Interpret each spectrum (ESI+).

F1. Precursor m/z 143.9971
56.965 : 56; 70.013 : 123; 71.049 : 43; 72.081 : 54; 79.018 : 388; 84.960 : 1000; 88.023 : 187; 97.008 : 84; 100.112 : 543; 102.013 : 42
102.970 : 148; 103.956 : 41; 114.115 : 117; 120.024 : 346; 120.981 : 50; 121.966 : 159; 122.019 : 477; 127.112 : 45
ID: By mass alone: 79.018 C5H3O+. RT 160 s.

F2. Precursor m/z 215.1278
67.055 : 187 C5H7+ (C6H12O4 lost); 69.070 : 242 C5H9+ (C6H10O4 lost); 71.049 : 164 C4H7O+ (C7H12O3 lost); 80.948 : 1000; 81.070 : 218 C6H9+ (C5H10O4 lost); 85.065 : 134 C5H9O+ (C6H10O3 lost); 90.977 : 365; 93.070 : 211 C7H9+ (C4H10O4 lost); 95.086 : 303 C7H11+ (C4H8O4 lost); 97.065 : 454 C6H9O+ (C5H10O3 lost)
107.086 : 149 C8H11+ (C3H8O4 lost); 109.101 : 185 C8H13+ (C3H6O4 lost); 119.086 : 111 C9H11+ (C2H8O4 lost); 121.101 : 228 C9H13+ (C2H6O4 lost); 123.081 : 491 C8H11O+ (C3H8O3 lost); 135.117 : 249 C10H15+ (CH4O4 lost); 152.144 : 220; 198.149 : 770
ID: Best ion formula, uncertain: C11H19O4+. Estimated probability 0.61. RT 161 s.

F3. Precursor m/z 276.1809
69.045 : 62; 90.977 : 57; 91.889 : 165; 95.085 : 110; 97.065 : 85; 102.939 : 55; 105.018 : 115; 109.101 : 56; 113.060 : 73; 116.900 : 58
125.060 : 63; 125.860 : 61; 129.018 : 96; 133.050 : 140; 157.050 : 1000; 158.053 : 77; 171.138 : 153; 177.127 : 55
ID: Best ion formula, uncertain: C13H26NO5+. Much of the strong signal is not assigned to this ion. RT 164 s.

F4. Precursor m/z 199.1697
67.055 : 320 C5H7+ (C7H16O2 lost); 69.070 : 296 C5H9+ (C7H14O2 lost); 71.049 : 360 C4H7O+ (C8H16O lost); 81.070 : 1000 C6H9+ (C6H14O2 lost); 85.065 : 475 C5H9O+ (C7H14O lost); 95.086 : 899 C7H11+ (C5H12O2 lost); 97.065 : 238 C6H9O+ (C6H14O lost); 106.992 : 796; 121.101 : 298 C9H13+ (C3H10O2 lost); 125.003 : 994
128.951 : 955; 135.946 : 296; 146.961 : 385; 147.117 : 323 C11H15+ (CH8O2 lost); 158.003 : 729; 158.961 : 365; 165.127 : 239 C11H17O+ (CH6O lost); 176.014 : 247
ID: Ion C12H23O2+, likely [M+H]+ of C12H22O2; structure open. Estimated probability 0.73. RT 170 s.

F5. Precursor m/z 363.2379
81.070 : 126 C6H9+; 89.060 : 86 C4H9O2+; 90.977 : 93; 95.049 : 114 C6H7O+; 95.086 : 80 C7H11+; 97.065 : 76 C6H9O+; 99.080 : 91 C6H11O+; 109.065 : 461 C7H9O+; 123.081 : 327 C8H11O+; 125.096 : 90 C8H13O+
127.076 : 72 C7H11O2+; 149.096 : 127 C10H13O+; 158.964 : 80; 219.137 : 72; 237.148 : 133; 273.185 : 187 C18H25O2+ (H10O5 lost); 291.195 : 1000 C18H27O3+ (H8O4 lost); 292.199 : 244
ID: Ion C18H35O7+, likely [M+H]+ of C18H34O7; structure open. Estimated probability 0.80. RT 178 s.

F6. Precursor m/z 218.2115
55.055 : 100 C4H7+ (C8H21NO2 lost); 67.055 : 49 C5H7+ (C7H21NO2 lost); 69.070 : 121 C5H9+ (C7H19NO2 lost); 71.049 : 97 C4H7O+ (C8H21NO lost); 73.065 : 61 C4H9O+ (C8H19NO lost); 81.070 : 122 C6H9+ (C6H19NO2 lost); 82.945 : 99; 83.086 : 152 C6H11+ (C6H17NO2 lost); 88.076 : 51; 95.086 : 174 C7H11+ (C5H17NO2 lost)
106.086 : 45; 109.101 : 84 C8H13+ (C4H15NO2 lost); 121.102 : 53; 163.075 : 53; 176.972 : 45; 177.091 : 204; 200.201 : 57 C12H26NO+ (H2O lost); 218.212 : 1000 C12H28NO2+ (precursor)
ID: Best ion formula, uncertain: C12H28NO2+. Estimated probability 0.78. RT 178 s.

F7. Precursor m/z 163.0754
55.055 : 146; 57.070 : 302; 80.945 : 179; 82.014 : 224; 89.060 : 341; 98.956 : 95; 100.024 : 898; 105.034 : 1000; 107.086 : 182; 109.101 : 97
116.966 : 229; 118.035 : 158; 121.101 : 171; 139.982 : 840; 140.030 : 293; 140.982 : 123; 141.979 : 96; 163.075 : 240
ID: The ion is C10H11O2+. Much of the strong signal is not assigned to this ion. RT 185 s.

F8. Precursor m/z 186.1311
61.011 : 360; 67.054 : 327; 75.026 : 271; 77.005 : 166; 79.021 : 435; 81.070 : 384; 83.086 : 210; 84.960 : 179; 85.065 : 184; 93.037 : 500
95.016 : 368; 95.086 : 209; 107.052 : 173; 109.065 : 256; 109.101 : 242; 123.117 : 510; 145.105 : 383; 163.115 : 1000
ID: By mass alone: 123.117 C9H15+, 109.101 C8H13+, 95.086 C7H11+, 83.086 C6H11+, 81.070 C6H9+, 67.054 C5H7+. RT 185 s.

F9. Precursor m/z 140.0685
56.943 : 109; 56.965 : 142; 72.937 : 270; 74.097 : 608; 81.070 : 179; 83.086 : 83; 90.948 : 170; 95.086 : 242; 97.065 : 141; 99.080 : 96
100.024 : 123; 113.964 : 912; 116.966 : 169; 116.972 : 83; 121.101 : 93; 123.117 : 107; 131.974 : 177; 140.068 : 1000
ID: Best ion formula, uncertain: C5H11NNaO2+. This spectrum alone may not be enough to confirm it. Much of the strong signal is not assigned to this ion. RT 187 s.

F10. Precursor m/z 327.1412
57.034 : 152 C3H5O+; 59.050 : 1000 C3H7O+; 79.054 : 97 C6H7+; 81.070 : 126 C6H9+; 95.085 : 130 C7H11+; 97.065 : 315 C6H9O+; 109.065 : 210 C7H9O+; 109.101 : 96 C8H13+; 111.081 : 120 C7H11O+; 115.075 : 120 C6H11O2+
117.091 : 160 C6H13O2+; 123.042 : 267 C5H8NaO2+; 123.081 : 308 C8H11O+; 125.060 : 94 C7H9O2+; 133.101 : 99 C10H13+ (C4H11NaO7 lost); 137.058 : 213 C6H10NaO2+ (C8H14O5 lost); 197.079 : 153 C8H14NaO4+ (C6H10O3 lost); 291.196 : 184
ID: Best ion formula, uncertain: C14H24NaO7+. This spectrum alone may not be enough to confirm it. Estimated probability 0.73. RT 188 s.

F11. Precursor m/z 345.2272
71.049 : 112 C4H7O+; 81.070 : 161 C6H9+; 93.070 : 106 C7H9+; 95.049 : 177 C6H7O+; 95.085 : 112 C7H11+; 97.065 : 128 C6H9O+; 99.080 : 113 C6H11O+; 107.086 : 115 C8H11+; 109.065 : 557 C7H9O+; 121.101 : 133 C9H13+
123.081 : 421 C8H11O+; 125.096 : 96 C8H13O+; 127.076 : 177 C7H11O2+; 177.128 : 105 C12H17O+ (C6H16O5 lost); 237.149 : 280; 273.185 : 226 C18H25O2+ (H8O4 lost); 291.195 : 1000 C18H27O3+ (3 H2O lost); 292.199 : 226
ID: [M+H]+ of C18H32O6; a weak lead is delta14-9-PhytoF, CCC(O)C=CC(O)C1CC(O)C(CCCCCCCC(=O)O)O1 or something close to it. Estimated probability 0.61. RT 196 s.
Possible structures for C18H32O6 [M+H]+ (probability): delta14-9-PhytoF, CCC(O)C=CC(O)C1CC(O)C(CCCCCCCC(=O)O)O1, p=0.10 | delta14-10-PhytoF, CCC(O)C=CC1OC(C(O)CCCCCCCC(=O)O)CC1O, p=0.05 | FA 18:2+4O, CCC(O)C1CC(O)C(C=CC(O)CCCCCCCC(=O)O)O1, p=0.04 | delta10-13-PhytoF, CCC1OC(C(O)C=CC(O)CCCCCCCC(=O)O)CC1O, p=0.03 | not listed, p=0.78

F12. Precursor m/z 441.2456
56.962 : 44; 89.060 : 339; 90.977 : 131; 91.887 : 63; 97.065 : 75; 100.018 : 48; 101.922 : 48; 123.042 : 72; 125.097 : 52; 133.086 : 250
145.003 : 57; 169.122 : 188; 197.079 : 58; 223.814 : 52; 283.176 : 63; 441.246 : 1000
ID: By mass alone: 169.122 C10H17O2+, 133.086 C6H13O3+, 125.097 C8H13O+, 97.065 C6H9O+, 89.060 C4H9O2+. Possible markers: 133.086 (polyethylene glycol unit), 89.060 (polyethylene glycol unit). Tentative formulas, best first: C21H38NaO8+ (score 0.45, explains 62%). RT 197 s.

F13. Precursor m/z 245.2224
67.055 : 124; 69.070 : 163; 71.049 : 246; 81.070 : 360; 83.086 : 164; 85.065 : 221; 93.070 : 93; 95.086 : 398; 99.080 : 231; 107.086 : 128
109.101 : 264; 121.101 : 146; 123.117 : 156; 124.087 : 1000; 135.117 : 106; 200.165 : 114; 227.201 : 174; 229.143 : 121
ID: Precursor loses C2H7N to 200.165. By mass alone: 123.117 C9H15+, 109.101 C8H13+, 99.080 C6H11O+, 95.086 C7H11+, 85.065 C5H9O+, 83.086 C6H11+, 81.070 C6H9+, 71.049 C4H7O+, 69.070 C5H9+, 67.055 C5H7+. RT 201 s.

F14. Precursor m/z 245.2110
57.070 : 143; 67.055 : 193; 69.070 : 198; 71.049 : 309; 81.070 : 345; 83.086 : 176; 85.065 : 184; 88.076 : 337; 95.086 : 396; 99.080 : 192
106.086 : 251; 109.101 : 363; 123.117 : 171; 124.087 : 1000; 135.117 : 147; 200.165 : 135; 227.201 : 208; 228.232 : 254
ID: Precursor loses H2O to 227.201. By mass alone: 99.080 C6H11O+, 85.065 C5H9O+, 83.086 C6H11+, 71.049 C4H7O+, 69.070 C5H9+, 57.070 C4H9+. RT 202 s.

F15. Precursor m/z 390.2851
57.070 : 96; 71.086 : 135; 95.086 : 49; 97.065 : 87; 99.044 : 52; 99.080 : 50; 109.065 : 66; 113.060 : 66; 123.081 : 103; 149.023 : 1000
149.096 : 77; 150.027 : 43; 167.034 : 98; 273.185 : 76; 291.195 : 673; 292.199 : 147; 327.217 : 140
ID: By mass alone: 149.096 C10H13O+, 123.081 C8H11O+, 113.060 C6H9O2+, 109.065 C7H9O+, 99.080 C6H11O+, 99.044 C5H7O2+, 97.065 C6H9O+, 71.086 C5H11+, 57.070 C4H9+. RT 210 s.

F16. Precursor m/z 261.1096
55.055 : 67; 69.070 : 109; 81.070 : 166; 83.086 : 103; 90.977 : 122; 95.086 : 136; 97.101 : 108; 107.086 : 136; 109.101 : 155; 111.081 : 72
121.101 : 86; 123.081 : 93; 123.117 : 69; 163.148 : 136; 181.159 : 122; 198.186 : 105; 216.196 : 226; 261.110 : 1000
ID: By mass alone: 123.117 C9H15+, 123.081 C8H11O+, 121.101 C9H13+, 111.081 C7H11O+, 109.101 C8H13+, 107.086 C8H11+, 97.101 C7H13+, 95.086 C7H11+, 83.086 C6H11+, 81.070 C6H9+, 69.070 C5H9+, 55.055 C4H7+. RT 213 s.

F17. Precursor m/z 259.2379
67.055 : 438 C5H7+ (C9H24N2O2 lost); 69.070 : 819 C5H9+ (C9H22N2O2 lost); 81.070 : 550 C6H9+ (C8H22N2O2 lost); 83.086 : 489 C6H11+ (C8H20N2O2 lost); 85.065 : 302 C5H9O+ (C9H22N2O lost); 95.086 : 1000 C7H11+ (C7H20N2O2 lost); 97.101 : 656 C7H13+ (C7H18N2O2 lost); 107.086 : 317 C8H11+ (C6H20N2O2 lost); 109.101 : 534 C8H13+ (C6H18N2O2 lost); 111.117 : 329 C8H15+ (C6H16N2O2 lost)
113.060 : 345 C6H9O2+ (C8H22N2 lost); 121.101 : 373 C9H13+ (C5H18N2O2 lost); 123.117 : 403 C9H15+ (C5H16N2O2 lost); 161.132 : 657; 179.143 : 816; 197.154 : 671; 214.180 : 873 C12H24NO2+ (C2H7N lost); 243.159 : 287
ID: Best ion formula, uncertain: C14H31N2O2+. This spectrum alone may not be enough to confirm it. Estimated probability 0.65. RT 216 s.

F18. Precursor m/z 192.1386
57.070 : 118 C4H9+ (C8H9NO lost); 59.050 : 537 C3H7O+ (C9H11N lost); 60.053 : 61; 100.076 : 62 C5H10NO+ (C7H8 lost); 109.065 : 50 C7H9O+ (C5H9N lost); 110.009 : 68; 119.049 : 1000 C8H7O+ (C4H11N lost); 120.053 : 102; 128.019 : 430; 129.020 : 55
130.017 : 56; 133.101 : 48 C10H13+ (C2H5NO lost); 135.044 : 59; 135.117 : 73 C10H15+ (C2H3NO lost); 141.971 : 50; 170.973 : 124; 175.148 : 53; 192.139 : 757 C12H18NO+ (precursor)
ID: Best ion formula, uncertain: C12H18NO+. Estimated probability 0.64. RT 217 s.

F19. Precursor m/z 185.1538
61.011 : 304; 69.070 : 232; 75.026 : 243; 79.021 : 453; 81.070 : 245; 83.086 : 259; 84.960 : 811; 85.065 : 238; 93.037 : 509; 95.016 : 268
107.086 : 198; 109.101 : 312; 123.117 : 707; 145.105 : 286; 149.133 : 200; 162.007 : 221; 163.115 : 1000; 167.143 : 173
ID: Ion C11H21O2+, likely [M+H]+ of C11H20O2; structure open. Much of the strong signal is not assigned to this ion. RT 217 s.

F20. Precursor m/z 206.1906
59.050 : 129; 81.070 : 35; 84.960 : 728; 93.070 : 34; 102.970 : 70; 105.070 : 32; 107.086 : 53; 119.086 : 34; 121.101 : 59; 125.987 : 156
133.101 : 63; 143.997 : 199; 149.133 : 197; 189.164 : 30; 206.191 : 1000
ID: Best ion formula, uncertain: C14H24N+. This spectrum alone may not be enough to confirm it. Much of the strong signal is not assigned to this ion. RT 219 s.

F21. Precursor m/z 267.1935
81.070 : 89 C6H9+ (C8H19NaO3 lost); 93.070 : 77 C7H9+ (C7H19NaO3 lost); 95.086 : 119 C7H11+ (C7H17NaO3 lost); 97.065 : 109 C6H9O+ (C8H19NaO2 lost); 107.086 : 86 C8H11+ (C6H17NaO3 lost); 109.065 : 80 C7H9O+ (C7H19NaO2 lost); 109.102 : 109 C8H13+ (C6H15NaO3 lost); 111.081 : 89 C7H11O+ (C7H17NaO2 lost); 113.060 : 75 C6H9O2+ (C8H19NaO lost); 121.101 : 110 C9H13+ (C5H15NaO3 lost)
123.081 : 247 C8H11O+ (C6H17NaO2 lost); 123.117 : 82 C9H15+ (C5H13NaO3 lost); 133.102 : 74 C10H13+ (C4H15NaO3 lost); 137.097 : 105 C9H13O+ (C5H15NaO2 lost); 169.086 : 79; 233.154 : 77; 251.165 : 93; 267.194 : 1000 C14H28NaO3+ (precursor)
ID: Best ion formula, uncertain: C14H28NaO3+. This ion alone may not settle the call. Estimated probability 0.88. RT 220 s.

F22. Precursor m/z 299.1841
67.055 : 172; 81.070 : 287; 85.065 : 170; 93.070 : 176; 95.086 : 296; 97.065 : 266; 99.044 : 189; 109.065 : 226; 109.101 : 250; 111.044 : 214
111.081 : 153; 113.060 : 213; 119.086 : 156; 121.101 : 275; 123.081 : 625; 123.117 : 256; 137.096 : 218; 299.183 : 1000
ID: By mass alone: 137.096 C9H13O+, 123.117 C9H15+, 123.081 C8H11O+, 121.101 C9H13+, 119.086 C9H11+, 113.060 C6H9O2+, 111.081 C7H11O+, 111.044 C6H7O2+, 109.101 C8H13+, 109.065 C7H9O+, 99.044 C5H7O2+, 97.065 C6H9O+, 95.086 C7H11+, 93.070 C7H9+, 85.065 C5H9O+, 81.070 C6H9+, 67.055 C5H7+. RT 220 s.

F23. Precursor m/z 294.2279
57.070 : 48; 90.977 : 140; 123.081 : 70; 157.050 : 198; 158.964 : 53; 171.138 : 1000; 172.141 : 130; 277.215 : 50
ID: The ion is C14H32NO5+. Much of the strong signal is not assigned to this ion. RT 221 s.

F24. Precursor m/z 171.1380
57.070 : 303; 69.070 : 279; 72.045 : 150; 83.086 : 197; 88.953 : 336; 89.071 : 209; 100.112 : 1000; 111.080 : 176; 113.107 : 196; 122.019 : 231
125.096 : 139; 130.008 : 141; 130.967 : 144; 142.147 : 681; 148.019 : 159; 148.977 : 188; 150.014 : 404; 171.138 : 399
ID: Ion C10H19O2+, likely [M+H]+ of C10H18O2; structure open. Much of the strong signal is not assigned to this ion. RT 223 s.

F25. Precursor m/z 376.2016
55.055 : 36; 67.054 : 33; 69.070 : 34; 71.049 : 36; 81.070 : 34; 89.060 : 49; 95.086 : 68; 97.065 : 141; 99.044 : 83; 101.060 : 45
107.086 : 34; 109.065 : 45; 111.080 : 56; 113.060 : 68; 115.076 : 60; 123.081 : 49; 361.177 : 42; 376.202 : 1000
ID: By mass alone: 123.081 C8H11O+, 115.076 C6H11O2+, 113.060 C6H9O2+, 111.080 C7H11O+, 109.065 C7H9O+, 107.086 C8H11+, 101.060 C5H9O2+, 99.044 C5H7O2+, 97.065 C6H9O+, 95.086 C7H11+, 89.060 C4H9O2+, 81.070 C6H9+, 71.049 C4H7O+, 69.070 C5H9+, 67.054 C5H7+, 55.055 C4H7+. Possible markers: 89.060 (polyethylene glycol unit). RT 223 s.

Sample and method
Acquired on: Q Exactive
Run type: blank
Project: Schizophrenia and aging study
